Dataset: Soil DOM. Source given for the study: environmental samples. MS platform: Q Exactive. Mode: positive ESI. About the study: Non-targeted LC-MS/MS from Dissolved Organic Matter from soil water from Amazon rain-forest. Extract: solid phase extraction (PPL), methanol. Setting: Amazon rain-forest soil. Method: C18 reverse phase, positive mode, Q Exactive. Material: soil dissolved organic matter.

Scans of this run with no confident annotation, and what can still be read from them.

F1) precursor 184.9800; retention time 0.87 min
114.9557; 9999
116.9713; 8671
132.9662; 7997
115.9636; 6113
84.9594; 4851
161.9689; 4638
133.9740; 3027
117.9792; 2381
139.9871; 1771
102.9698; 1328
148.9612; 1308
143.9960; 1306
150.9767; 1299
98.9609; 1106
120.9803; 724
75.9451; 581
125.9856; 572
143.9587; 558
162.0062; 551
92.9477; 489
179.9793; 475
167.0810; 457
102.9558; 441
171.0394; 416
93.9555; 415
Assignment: Likely inorganic or metal-containing ion. Estimated probability 0.80.

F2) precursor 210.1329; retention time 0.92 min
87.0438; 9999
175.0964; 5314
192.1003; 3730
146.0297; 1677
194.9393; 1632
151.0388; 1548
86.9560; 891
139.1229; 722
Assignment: Ion formula probably C8H20NO5+. Estimated probability 0.51.
Assigned peaks: 87.0438 = C4H7O2+ loss of C4H13NO3 | 175.0964 = C8H15O4+ loss of H2O + NH3
Ranked candidates for C8H16O5 [M+NH4]+: 2-[2-(2-hydroxyethoxy)ethoxy]ethyl acetate, CC(=O)OCCOCCOCCO: 0.13 | something else: 0.87

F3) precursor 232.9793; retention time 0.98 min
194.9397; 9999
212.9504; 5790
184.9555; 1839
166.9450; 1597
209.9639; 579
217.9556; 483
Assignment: Likely inorganic or metal-containing ion. Estimated probability 0.80.

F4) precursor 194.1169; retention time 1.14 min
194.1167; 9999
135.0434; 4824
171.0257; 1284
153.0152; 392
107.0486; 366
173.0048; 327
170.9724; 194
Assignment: Ion formula C11H16NO2+; adduct and structure open. This scan alone may not settle the call. Estimated probability 0.93.
Assigned peaks: 107.0486 = C7H7O+ loss of C4H9NO | 135.0434 = C8H7O2+ loss of C3H9N | 194.1167 = C11H16NO2+ precursor

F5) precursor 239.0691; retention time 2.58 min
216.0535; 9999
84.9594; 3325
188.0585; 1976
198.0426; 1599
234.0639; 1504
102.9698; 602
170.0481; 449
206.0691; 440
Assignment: Reads as calcium adduct ion (CaC9H15N2O3+). Estimated probability 0.63.

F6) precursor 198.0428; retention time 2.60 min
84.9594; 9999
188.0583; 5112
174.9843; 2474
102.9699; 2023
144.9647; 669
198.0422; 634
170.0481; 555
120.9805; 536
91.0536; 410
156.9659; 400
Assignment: Reads as calcium adduct ion (CaC7H12NO3+). Estimated probability 0.80.

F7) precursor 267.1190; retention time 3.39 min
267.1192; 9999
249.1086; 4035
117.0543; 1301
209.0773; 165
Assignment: Ion formula probably C12H20NaO5+. Estimated probability 0.85.
Assigned peaks: 117.0543 = C5H9O3+ loss of C7H11NaO2 | 209.0773 = C9H14NaO4+ loss of C3H6O | 249.1086 = C12H18NaO4+ loss of H2O | 267.1192 = C12H20NaO5+ precursor

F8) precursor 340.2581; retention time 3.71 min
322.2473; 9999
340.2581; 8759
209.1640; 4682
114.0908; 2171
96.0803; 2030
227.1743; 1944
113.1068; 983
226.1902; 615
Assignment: Likely O=C1CCCCCNC(=O)CCCCCNC(=O)CCCCCN1 (C18H33N3O3, [M+H]+). Likely class: Lactams. Estimated probability 0.75.
Assigned peaks: 96.0803 = C6H10N+ | 113.1068 = C6H13N2+ | 114.0908 = C6H12NO+ | 209.1640 = C12H21N2O+ loss of C6H13NO2 | 226.1902 = C12H24N3O+ loss of C6H10O2 | 227.1743 = C12H23N2O2+ loss of C6H11NO | 322.2473 = C18H32N3O2+ loss of H2O | 340.2581 = C18H34N3O3+ precursor
Ranked candidates for C18H33N3O3 [M+H]+: O=C1CCCCCNC(=O)CCCCCNC(=O)CCCCCN1: 0.75 | something else: 0.25

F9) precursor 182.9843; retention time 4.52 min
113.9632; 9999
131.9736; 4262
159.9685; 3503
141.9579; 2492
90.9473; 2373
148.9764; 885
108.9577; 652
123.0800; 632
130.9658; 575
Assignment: Likely inorganic or metal-containing ion. Estimated probability 0.80.

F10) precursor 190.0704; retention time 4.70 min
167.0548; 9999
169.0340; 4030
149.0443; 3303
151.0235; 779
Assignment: Likely siloxane background ion. Estimated probability 0.95.

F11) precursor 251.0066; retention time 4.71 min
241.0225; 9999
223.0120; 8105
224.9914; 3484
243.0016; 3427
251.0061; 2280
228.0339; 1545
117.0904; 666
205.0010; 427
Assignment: Losses from the precursor: CO to 223.0120. Formula: undetermined. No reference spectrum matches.

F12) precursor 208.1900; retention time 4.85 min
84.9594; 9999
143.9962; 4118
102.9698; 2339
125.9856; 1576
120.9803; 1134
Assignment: Ion formula probably C10H26NO3+. This spectrum alone may not be enough to confirm it. Some main peaks are unassigned, so the spectrum may be mixed.

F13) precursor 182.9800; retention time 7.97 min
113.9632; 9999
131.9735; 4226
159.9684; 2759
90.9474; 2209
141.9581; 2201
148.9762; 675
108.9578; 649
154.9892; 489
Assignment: Likely inorganic or metal-containing ion. Estimated probability 0.80.

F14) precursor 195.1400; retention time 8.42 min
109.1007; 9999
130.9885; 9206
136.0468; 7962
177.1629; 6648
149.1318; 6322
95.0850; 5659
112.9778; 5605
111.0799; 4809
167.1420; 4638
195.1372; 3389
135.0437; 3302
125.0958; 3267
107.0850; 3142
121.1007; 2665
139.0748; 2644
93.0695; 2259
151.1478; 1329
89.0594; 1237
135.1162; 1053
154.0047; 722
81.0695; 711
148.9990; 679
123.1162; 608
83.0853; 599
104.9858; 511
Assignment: Ion formula probably C12H19O2+. Estimated probability 0.89.
Assigned peaks: 81.0695 = C6H9+ loss of C6H10O2 | 83.0853 = C6H11+ loss of C6H8O2 | 93.0695 = C7H9+ loss of C5H10O2 | 95.0850 = C7H11+ loss of C5H8O2 | 107.0850 = C8H11+ loss of C4H8O2 | 109.1007 = C8H13+ loss of C4H6O2 | 111.0799 = C7H11O+ loss of C5H8O | 121.1007 = C9H13+ loss of C3H6O2 | 123.1162 = C9H15+ loss of C3H4O2 | 125.0958 = C8H13O+ loss of C4H6O | 135.1162 = C10H15+ loss of C2H4O2 | 139.0748 = C8H11O2+ loss of C4H8 | 149.1318 = C11H17+ loss of CH2O2 | 151.1478 = C11H19+ loss of CO2 | 167.1420 = C11H19O+ loss of CO | 195.1372 = C12H19O2+ precursor

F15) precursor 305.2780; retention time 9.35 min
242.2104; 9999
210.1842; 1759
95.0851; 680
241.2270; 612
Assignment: Ion formula probably C16H37N2O3+. Another ion of the same compound would help confirm this. Estimated probability 0.73.
Assigned peaks: 95.0851 = C7H11+ | 210.1842 = C13H24NO+ loss of C3H13NO2 | 241.2270 = C14H29N2O+ loss of C2H8O2 | 242.2104 = C14H28NO2+ loss of C2H9NO

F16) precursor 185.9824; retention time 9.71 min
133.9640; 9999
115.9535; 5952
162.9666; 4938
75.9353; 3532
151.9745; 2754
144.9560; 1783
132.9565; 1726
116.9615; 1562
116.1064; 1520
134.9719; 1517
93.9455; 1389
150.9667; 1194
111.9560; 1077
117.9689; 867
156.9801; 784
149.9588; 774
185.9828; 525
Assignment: Likely inorganic or metal-containing ion. Estimated probability 0.80.
